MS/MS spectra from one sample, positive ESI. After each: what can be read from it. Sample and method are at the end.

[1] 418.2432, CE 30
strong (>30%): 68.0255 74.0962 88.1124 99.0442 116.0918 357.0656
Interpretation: Best ion formula, uncertain: C20H36NO8+. This scan alone may not settle the call. The spectrum may be mixed. tR 1713 s.
Peaks: 74.0962 C4H12N+; 88.1124 C5H14N+; 99.0442 C5H7O2+

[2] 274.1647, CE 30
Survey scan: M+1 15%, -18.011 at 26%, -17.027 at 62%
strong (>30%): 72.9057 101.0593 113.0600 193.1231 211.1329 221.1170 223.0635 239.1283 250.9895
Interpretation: Likely formula C13H20O5 ([M+NH4]+, ion C13H24NO5+). tR 1713 s.

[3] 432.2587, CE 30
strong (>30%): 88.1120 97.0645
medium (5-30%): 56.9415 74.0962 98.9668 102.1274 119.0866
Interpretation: Best ion formula, uncertain: C21H38NO8+. This scan alone may not settle the call. The spectrum may be mixed. tR 1713 s.
Peaks: 74.0962 C4H12N+; 88.1120 C5H14N+; 97.0645 C6H9O+; 102.1274 C6H16N+

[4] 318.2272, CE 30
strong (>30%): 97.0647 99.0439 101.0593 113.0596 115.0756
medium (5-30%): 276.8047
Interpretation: Best ion formula, uncertain: C16H32NO5+. The spectrum may be mixed. tR 1713 s.
Peaks: 97.0647 C6H9O+; 99.0439 C5H7O2+; 101.0593 C5H9O2+; 113.0596 C6H9O2+; 115.0756 C6H11O2+

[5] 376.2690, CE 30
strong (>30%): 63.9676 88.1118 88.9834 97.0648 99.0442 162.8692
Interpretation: Best ion formula, uncertain: C19H38NO6+. This scan alone may not settle the call. The spectrum may be mixed. tR 1714 s.
Peaks: 88.1118 C5H14N+; 97.0648 C6H9O+; 99.0442 C5H7O2+

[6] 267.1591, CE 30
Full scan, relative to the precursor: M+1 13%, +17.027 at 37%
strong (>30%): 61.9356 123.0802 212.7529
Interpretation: Best ion formula, uncertain: C15H23O4+. tR 1714 s.

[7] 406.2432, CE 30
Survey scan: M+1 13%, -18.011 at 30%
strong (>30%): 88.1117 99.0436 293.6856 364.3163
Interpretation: Best ion formula, uncertain: C19H36NO8+. tR 1714 s.
Peaks: 99.0436 C5H7O2+

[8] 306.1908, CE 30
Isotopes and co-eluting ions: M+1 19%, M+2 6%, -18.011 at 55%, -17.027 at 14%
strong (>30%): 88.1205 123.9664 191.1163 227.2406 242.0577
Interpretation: Best ion formula, uncertain: C14H28NO6+. This scan alone may not settle the call. Some main peaks are unassigned, so the spectrum may be mixed. tR 1715 s.

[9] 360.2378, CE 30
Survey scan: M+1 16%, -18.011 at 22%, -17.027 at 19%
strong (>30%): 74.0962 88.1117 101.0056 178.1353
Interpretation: Best ion formula, uncertain: C18H34NO6+. This scan alone may not settle the call. tR 1715 s.
Peaks: 74.0962 C4H12N+; 88.1117 C5H14N+; 178.1353 C12H18O+•

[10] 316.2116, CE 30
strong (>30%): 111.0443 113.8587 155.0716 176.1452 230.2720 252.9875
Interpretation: Ion formula C16H30NO5+; adduct and structure open. This scan alone may not settle the call. Some main peaks are unassigned, so the spectrum may be mixed. The spectrum may be mixed. tR 1715 s.

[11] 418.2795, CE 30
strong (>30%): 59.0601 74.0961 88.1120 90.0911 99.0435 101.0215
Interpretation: Best ion formula, uncertain: C21H40NO7+. This scan alone may not settle the call. The spectrum may be mixed. tR 1715 s.
Peaks: 74.0961 C4H12N+; 88.1120 C5H14N+; 90.0911 C4H12NO+; 99.0435 C5H7O2+

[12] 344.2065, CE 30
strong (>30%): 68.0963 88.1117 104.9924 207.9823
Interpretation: Best ion formula, uncertain: C17H30NO6+. This scan alone may not settle the call. Some main peaks are unassigned, so the spectrum may be mixed. The spectrum may be mixed. tR 1715 s.

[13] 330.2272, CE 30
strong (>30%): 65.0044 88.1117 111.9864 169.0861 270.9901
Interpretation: Ion formula C17H32NO5+; adduct and structure open. Some main peaks are unassigned, so the spectrum may be mixed. The spectrum may be mixed. tR 1715 s.

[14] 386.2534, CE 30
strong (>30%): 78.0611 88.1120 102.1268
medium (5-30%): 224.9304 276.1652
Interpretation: Best ion formula, uncertain: C20H36NO6+. The spectrum may be mixed. tR 1715 s.

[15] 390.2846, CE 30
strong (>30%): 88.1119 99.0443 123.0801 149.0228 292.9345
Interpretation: Best ion formula, uncertain: C20H40NO6+. This scan alone may not settle the call. The spectrum may be mixed. tR 1715 s.
Peaks: 88.1119 C5H14N+; 99.0443 C5H7O2+; 123.0801 C8H11O+; 149.0228 C8H5O3+

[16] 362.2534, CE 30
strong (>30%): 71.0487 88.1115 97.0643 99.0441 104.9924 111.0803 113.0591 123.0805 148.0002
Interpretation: Best ion formula, uncertain: C18H36NO6+. The spectrum may be mixed. tR 1715 s.
Peaks: 71.0487 C4H7O+; 88.1115 C5H14N+; 97.0643 C6H9O+; 99.0441 C5H7O2+; 111.0803 C7H11O+; 113.0591 C6H9O2+; 123.0805 C8H11O+

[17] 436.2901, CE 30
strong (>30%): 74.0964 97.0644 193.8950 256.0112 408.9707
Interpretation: Best ion formula, uncertain: C21H42NO8+. This ion alone may not settle the call. Some main peaks are unassigned, so the spectrum may be mixed. The spectrum may be mixed. tR 1716 s.

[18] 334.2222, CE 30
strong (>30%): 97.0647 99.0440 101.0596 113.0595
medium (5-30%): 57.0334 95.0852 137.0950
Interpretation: Best ion formula, uncertain: C16H32NO6+. The spectrum may be mixed. tR 1716 s.
Peaks: 57.0334 C3H5O+; 95.0852 C7H11+; 97.0647 C6H9O+; 99.0440 C5H7O2+; 101.0596 C5H9O2+; 113.0595 C6H9O2+; 137.0950 C9H13O+
Chance of each structure for C16H28O6 [M+NH4]+: CCCCOC1C(C2COC(C)(C)O2)OC2OC(C)(C)OC21, p=0.08; CC1OC(C)(C)OC1C1OC(C)(C)OC1C1COC(C)(C)O1, p=0.05; none of these, p=0.87

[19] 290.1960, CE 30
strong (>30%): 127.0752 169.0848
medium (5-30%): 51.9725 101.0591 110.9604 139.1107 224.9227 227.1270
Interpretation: Best ion formula, uncertain: C14H28NO5+. Some main peaks are unassigned, so the spectrum may be mixed. The spectrum may be mixed. tR 1716 s.

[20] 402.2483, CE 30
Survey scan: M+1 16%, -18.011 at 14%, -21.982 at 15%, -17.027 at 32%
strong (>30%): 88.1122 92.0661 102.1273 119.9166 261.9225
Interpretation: Best ion formula, uncertain: C20H36NO7+. This scan alone may not settle the call. tR 1716 s.
Peaks: 88.1122 C5H14N+; 102.1273 C6H16N+

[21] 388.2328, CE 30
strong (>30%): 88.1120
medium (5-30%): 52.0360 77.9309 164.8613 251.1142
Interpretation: Best ion formula, uncertain: C19H34NO7+. This scan alone may not settle the call. The spectrum may be mixed. tR 1716 s.
Peaks: 88.1120 C5H14N+

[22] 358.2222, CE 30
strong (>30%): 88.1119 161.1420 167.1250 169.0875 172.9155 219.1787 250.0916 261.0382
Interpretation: Best ion formula, uncertain: C18H32NO6+. This scan alone may not settle the call. The spectrum may be mixed. tR 1717 s.

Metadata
Species: Caenorhabditis elegans
MS platform: Thermo Orbitrap ID-X Tribrid
Study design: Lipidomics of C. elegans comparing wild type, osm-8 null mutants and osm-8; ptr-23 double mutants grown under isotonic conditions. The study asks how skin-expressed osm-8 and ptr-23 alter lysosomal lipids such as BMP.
Time: day 1 adult
Medium: NGM plates with OP50, 51 mM NaCl
Genotype: wild type
Material: whole worms (day 1 adults)
Method: positive mode lipidomics, C18
Title: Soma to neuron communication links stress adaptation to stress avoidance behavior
